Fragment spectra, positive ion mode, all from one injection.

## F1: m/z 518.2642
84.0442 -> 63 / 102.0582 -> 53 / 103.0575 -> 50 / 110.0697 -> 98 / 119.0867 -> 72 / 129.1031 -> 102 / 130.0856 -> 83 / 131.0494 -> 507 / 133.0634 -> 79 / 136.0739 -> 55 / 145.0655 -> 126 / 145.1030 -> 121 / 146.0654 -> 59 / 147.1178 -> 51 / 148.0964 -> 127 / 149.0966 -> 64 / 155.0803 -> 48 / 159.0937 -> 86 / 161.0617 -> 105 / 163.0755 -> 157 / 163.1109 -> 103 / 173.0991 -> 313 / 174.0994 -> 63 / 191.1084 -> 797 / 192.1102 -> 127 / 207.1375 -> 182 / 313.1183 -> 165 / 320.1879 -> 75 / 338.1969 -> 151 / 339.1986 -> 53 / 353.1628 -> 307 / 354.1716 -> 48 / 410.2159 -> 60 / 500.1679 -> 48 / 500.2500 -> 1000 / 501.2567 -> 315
Losses from the precursor: H2O to 500.2500, C6H12O6 to 338.1969. Low-mass fragments fit 148.0964 C6H14NO3+, 147.1178 C11H15+. Ranked ion formulas (unconfirmed): C28H37N3NaO5+ 0.15. RT = 198 s

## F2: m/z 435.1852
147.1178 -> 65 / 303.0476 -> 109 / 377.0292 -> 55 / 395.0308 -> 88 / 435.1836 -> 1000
Ion formula C17H32NaO11+; adduct and structure open. This ion alone may not settle the call. RT = 168 s

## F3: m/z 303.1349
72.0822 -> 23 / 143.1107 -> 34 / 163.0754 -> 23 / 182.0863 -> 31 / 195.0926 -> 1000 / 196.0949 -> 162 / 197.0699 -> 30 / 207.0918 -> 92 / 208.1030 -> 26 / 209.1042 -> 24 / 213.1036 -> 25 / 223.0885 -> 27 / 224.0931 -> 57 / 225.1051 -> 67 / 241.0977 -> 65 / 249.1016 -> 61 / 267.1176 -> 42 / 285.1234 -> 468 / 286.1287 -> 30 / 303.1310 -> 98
[M+H]+ of C16H18N2O4; best candidate, uncertain: Aspergillspin B, OCC(O)C(O)CC(O)c1nccc2c1[nH]c1ccccc12. Likely class: Harmala alkaloids. Estimated probability 0.62. RT = 164 s.
Peak formulas, by exact mass: 195.0926 C13H11N2+; 207.0918 C14H11N2+ (C2H8O4 lost); 224.0931 C11H14NO4+ (C5H5N lost); 225.1051 C14H13N2O+ (C2H6O3 lost); 241.0977 C14H13N2O2+ (C2H6O2 lost); 249.1016 C16H13N2O+ (3 H2O lost); 285.1234 C16H17N2O3+ (H2O lost)
Possible structures for C16H18N2O4 [M+H]+ (probability): Aspergillspin B, OCC(O)C(O)CC(O)c1nccc2c1[nH]c1ccccc12, p=0.62; not listed, p=0.38

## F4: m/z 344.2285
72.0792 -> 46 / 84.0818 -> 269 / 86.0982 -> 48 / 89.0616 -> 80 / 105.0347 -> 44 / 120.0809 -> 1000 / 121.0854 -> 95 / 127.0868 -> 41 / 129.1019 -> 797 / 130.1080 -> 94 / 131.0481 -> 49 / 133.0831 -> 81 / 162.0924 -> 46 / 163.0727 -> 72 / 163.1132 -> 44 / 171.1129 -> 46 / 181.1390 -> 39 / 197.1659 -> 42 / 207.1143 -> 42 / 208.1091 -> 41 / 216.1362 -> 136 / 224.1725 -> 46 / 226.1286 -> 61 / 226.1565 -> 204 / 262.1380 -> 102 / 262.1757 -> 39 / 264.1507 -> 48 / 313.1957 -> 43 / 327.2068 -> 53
Ion formula C14H34NO8+; adduct and structure open. Likely class: Organooxygen compounds. This scan alone may not settle the call. Estimated probability 0.97. RT = 185 s.
Peak formulas, by exact mass: 89.0616 C4H9O2+; 105.0347 C7H5O+; 131.0481 C9H7O+; 162.0924 C10H12NO+; 163.1132 C11H15O+; 226.1286 C8H20NO6+

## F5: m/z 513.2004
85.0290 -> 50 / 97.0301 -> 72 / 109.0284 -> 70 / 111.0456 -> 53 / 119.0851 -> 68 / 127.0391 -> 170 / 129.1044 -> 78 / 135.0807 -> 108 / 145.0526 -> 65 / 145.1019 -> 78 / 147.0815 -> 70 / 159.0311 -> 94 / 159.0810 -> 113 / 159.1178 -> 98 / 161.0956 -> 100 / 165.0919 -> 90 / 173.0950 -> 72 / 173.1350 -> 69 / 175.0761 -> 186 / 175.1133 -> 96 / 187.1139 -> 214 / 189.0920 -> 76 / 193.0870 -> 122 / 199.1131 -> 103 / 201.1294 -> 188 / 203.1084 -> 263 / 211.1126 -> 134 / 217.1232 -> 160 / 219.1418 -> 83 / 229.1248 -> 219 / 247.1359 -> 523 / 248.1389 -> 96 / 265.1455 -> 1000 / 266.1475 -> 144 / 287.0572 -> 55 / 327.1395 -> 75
Likely formula C24H32O12 ([M+H]+, ion C24H33O12+). Estimated probability 0.84. RT = 202 s.
Peak formulas, by exact mass: 85.0290 C4H5O2+; 97.0301 C5H5O2+; 109.0284 C6H5O2+; 111.0456 C6H7O2+; 119.0851 C9H11+; 127.0391 C6H7O3+; 135.0807 C9H11O+; 145.1019 C11H13+; 147.0815 C10H11O+; 159.0311 C6H7O5+; 159.0810 C11H11O+; 159.1178 C12H15+; 161.0956 C11H13O+; 165.0919 C10H13O2+; 173.0950 C12H13O+; 173.1350 C13H17+; 175.0761 C11H11O2+; 175.1133 C12H15O+; 187.1139 C13H15O+; 189.0920 C12H13O2+; 193.0870 C11H13O3+; 199.1131 C14H15O+; 201.1294 C14H17O+; 203.1084 C13H15O2+; 211.1126 C15H15O+; 217.1232 C14H17O2+; 229.1248 C15H17O2+; 247.1359 C15H19O3+; 265.1455 C15H21O4+

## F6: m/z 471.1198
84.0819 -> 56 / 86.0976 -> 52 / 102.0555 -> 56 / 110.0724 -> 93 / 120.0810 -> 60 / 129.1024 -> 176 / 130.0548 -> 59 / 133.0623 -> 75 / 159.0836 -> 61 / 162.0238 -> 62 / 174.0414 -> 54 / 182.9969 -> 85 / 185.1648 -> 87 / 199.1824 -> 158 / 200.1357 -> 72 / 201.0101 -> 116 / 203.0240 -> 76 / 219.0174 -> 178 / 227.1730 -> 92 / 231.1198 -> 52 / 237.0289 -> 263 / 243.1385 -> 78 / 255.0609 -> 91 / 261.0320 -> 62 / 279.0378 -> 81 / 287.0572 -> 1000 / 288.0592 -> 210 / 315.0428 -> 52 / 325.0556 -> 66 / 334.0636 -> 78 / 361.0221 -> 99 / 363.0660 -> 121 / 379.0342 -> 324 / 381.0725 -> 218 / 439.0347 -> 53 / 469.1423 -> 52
Likely iron adduct ion: FeC16H31O12+. Estimated probability 0.71. RT = 202 s

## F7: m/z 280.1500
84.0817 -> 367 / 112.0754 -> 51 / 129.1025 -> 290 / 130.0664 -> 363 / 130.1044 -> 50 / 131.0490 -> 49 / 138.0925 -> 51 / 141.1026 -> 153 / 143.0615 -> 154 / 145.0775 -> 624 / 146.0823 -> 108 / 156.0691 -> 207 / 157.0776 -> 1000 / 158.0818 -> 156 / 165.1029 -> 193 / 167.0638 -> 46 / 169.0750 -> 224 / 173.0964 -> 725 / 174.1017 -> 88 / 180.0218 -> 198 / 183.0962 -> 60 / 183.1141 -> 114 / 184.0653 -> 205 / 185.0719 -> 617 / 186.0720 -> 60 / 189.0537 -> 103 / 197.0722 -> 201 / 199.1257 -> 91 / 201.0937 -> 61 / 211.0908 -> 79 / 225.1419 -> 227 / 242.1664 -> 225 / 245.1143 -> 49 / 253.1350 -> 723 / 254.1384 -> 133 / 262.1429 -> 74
Low-mass fragments fit 84.0817 C5H10N+. Commonly read as 84.0817 (lysine or pipecolate immonium), though other structures fit. Ranked ion formulas (unconfirmed): C14H22N3OS+ 0.11. RT = 217 s

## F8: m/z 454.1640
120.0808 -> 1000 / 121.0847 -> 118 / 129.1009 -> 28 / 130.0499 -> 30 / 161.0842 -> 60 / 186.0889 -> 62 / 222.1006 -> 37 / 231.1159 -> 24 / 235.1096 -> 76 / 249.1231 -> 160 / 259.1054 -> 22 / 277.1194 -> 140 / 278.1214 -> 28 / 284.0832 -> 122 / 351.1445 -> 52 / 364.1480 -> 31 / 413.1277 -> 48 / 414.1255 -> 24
Likely formula C20H27N3O7S ([M+H]+, ion C20H28N3O7S+). Likely class: Carboxylic acids and derivatives. Estimated probability 0.82. RT = 177 s.
Peak formulas, by exact mass: 120.0808 C8H10N+; 186.0889 C7H12N3O3+; 249.1231 C13H17N2O3+; 277.1194 C14H17N2O4+
Possible structures for C20H27N3O7S [M+H]+ (probability): C=CC[S+]([O-])CC(NC(=O)C(Cc1ccccc1)NC(=O)CCC(N)C(=O)O)C(=O)O (in silico), p=0.16; not listed, p=0.84

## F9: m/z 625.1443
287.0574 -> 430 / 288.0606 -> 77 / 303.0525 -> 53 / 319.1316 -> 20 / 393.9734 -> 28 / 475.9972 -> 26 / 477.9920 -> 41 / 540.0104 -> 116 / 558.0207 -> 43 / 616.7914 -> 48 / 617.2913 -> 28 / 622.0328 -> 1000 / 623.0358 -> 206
Likely formula C27H28O17 ([M+H]+, ion C27H29O17+). Some main peaks are unassigned, so the spectrum may be mixed. RT = 215 s

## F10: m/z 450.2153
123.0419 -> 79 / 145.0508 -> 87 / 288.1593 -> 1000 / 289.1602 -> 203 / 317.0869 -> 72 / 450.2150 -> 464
Likely formula C23H31NO8 ([M+H]+, ion C23H32NO8+). Estimated probability 0.74. RT = 151 s.
Peak formulas, by exact mass: 145.0508 C6H9O4+; 288.1593 C17H22NO3+; 450.2150 C23H32NO8+ precursor

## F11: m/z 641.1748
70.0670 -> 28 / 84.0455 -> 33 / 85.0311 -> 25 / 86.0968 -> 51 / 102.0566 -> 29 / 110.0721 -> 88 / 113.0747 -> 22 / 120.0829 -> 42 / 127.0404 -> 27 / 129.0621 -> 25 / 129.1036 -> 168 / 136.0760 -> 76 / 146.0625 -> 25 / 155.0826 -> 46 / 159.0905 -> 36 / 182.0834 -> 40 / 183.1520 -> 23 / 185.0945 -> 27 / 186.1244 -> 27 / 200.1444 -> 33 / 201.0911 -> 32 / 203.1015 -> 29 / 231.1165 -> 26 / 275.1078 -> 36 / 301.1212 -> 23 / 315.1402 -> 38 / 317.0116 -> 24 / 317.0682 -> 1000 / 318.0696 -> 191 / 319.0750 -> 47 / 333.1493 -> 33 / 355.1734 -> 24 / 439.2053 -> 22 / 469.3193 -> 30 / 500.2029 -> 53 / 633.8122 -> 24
Losses from the precursor: C12H20O10 to 317.0682. Low-mass fragments fit 86.0968 C5H12N+. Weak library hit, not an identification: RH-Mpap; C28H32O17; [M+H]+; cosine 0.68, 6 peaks. RT = 218 s

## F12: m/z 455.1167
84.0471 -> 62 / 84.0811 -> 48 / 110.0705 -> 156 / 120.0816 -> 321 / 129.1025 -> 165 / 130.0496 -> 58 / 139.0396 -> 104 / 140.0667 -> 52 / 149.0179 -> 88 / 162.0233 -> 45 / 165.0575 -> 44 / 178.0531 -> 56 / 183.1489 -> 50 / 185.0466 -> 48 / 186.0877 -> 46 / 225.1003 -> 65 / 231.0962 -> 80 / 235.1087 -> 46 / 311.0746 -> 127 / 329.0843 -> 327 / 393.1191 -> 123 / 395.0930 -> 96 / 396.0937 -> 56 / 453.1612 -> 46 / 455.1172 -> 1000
Losses from the precursor: C2H4O2 to 395.0930. Low-mass fragments fit 120.0816 C8H10N+, 84.0811 C5H10N+. Commonly read as 120.0816 (phenylalanine immonium), though other structures fit. RT = 184 s

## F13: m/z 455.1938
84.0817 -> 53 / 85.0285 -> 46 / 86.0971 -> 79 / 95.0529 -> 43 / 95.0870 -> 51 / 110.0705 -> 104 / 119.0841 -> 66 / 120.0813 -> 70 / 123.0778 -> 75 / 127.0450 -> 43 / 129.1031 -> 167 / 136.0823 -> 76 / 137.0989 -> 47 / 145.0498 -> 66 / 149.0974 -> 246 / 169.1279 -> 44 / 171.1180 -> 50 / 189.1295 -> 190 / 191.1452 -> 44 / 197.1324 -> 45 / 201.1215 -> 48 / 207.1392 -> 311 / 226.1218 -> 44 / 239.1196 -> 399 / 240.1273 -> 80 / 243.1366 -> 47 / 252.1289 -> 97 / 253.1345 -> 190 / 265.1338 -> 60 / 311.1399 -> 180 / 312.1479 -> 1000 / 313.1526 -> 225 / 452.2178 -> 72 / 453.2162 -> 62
Low-mass fragments fit 95.0870 C7H11+, 86.0971 C5H12N+, 84.0817 C5H10N+. Ranked ion formulas (unconfirmed): C23H27N4O6+ 0.16. RT = 220 s

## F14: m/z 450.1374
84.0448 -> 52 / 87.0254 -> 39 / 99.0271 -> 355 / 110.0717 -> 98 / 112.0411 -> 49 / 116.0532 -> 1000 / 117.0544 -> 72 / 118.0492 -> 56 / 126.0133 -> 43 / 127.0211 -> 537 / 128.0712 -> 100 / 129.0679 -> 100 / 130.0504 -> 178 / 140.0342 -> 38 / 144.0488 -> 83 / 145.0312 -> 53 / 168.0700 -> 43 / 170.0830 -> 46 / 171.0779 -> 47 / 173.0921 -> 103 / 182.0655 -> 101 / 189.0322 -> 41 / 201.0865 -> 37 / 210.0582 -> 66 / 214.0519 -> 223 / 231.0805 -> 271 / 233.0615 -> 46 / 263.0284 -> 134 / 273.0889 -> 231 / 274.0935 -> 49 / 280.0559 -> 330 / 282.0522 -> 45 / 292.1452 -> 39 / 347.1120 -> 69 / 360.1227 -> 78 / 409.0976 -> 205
[M+H]+ of C17H27N3O7S2; a weak lead is CC=CSCC(NC(=O)CCC(N)C(=O)O)C(=O)NC(CS(=O)C=CC)C(=O)O or something close to it. Likely class: Carboxylic acids and derivatives. Estimated probability 0.51. RT = 162 s.
Peak formulas, by exact mass: 84.0448 C4H6NO+; 99.0271 C5H7S+; 110.0717 C5H8N3+; 112.0411 C5H6NO2+; 116.0532 C5H10NS+; 118.0492 C4H8NO3+; 126.0133 C4H4N3S+; 127.0211 C6H7OS+; 128.0712 C6H10NO2+; 129.0679 C5H9N2O2+; 130.0504 C5H8NO3+; 144.0488 C6H10NOS+; 145.0312 C6H9O2S+; 168.0700 C5H14NO3S+; 170.0830 C8H12NO3+; 171.0779 C7H11N2O3+; 173.0921 C7H13N2O3+; 210.0582 C10H12NO2S+; 263.0284 C6H15O7S2+; 347.1120 C14H23N2O4S2+; 360.1227 C14H22N3O6S+ (C3H6OS lost)

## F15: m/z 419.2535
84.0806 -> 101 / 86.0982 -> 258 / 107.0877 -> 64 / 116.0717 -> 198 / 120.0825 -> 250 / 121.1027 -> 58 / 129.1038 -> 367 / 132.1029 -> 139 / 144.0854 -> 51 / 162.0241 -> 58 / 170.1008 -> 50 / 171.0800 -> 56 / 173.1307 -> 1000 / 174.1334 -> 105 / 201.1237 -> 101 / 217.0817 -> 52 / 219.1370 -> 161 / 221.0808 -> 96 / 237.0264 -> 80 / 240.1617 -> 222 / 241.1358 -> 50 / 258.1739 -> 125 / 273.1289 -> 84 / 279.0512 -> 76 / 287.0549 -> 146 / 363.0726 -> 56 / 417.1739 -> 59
Likely formula C18H34N4O7 ([M+H]+, ion C18H35N4O7+). Likely class: Polypeptides. This scan alone may not settle the call. Estimated probability 0.90. RT = 215 s.
Peak formulas, by exact mass: 84.0806 C5H10N+; 86.0982 C5H12N+; 107.0877 C8H11+; 116.0717 C5H10NO2+; 120.0825 C8H10N+; 121.1027 C9H13+; 129.1038 C6H13N2O+; 132.1029 C6H14NO2+; 171.0800 C12H11O+; 173.1307 C8H17N2O2+; 201.1237 C9H17N2O3+; 217.0817 C8H13N2O5+; 240.1617 C13H22NO3+; 241.1358 C15H17N2O+

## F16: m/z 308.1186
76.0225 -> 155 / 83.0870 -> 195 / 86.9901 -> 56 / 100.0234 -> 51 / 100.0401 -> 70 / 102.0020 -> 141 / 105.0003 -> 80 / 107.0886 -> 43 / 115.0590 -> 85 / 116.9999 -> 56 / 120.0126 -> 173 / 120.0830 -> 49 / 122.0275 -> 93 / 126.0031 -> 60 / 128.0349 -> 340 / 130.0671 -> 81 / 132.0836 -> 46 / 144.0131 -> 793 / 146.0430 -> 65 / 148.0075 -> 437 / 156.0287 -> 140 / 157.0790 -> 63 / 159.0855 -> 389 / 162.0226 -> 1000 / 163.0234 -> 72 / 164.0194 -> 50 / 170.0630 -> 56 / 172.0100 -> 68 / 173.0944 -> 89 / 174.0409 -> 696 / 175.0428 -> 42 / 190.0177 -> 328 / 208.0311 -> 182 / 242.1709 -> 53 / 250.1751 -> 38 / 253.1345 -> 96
Tentative composition C12H22NO6S+. Estimated probability 0.59. RT = 216 s.
Peak formulas, by exact mass: 76.0225 C2H6NS+; 83.0870 C6H11+; 86.9901 C3H3OS+; 100.0234 C4H6NS+; 100.0401 C4H6NO2+; 102.0020 C3H4NOS+; 105.0003 C3H5O2S+; 115.0590 C6H11S+; 116.9999 C4H5O2S+; 120.0126 C3H6NO2S+; 122.0275 C3H8NO2S+; 128.0349 C5H6NO3+; 130.0671 C9H8N+; 132.0836 C6H14NS+; 144.0131 C5H6NO2S+; 148.0075 C4H6NO3S+; 156.0287 C6H6NO4+; 159.0855 C8H15OS+; 162.0226 C5H8NO3S+; 164.0194 C4H6NO6+; 170.0630 C8H12NOS+; 174.0409 C6H8NO5+; 190.0177 C6H8NO4S+

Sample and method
Source given for the study: food metagenome
MS platform: maXis
Method: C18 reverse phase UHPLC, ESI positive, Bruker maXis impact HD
Setting: solid material, frozen
Extract: ethanol-water (19:1)
Material: Lentils_dry_cooked_NS_as_to_fat_added_in_cooking
Food category: food_source_plant
Title: GFOP - Food - Beverage - Data set 1
Keywords: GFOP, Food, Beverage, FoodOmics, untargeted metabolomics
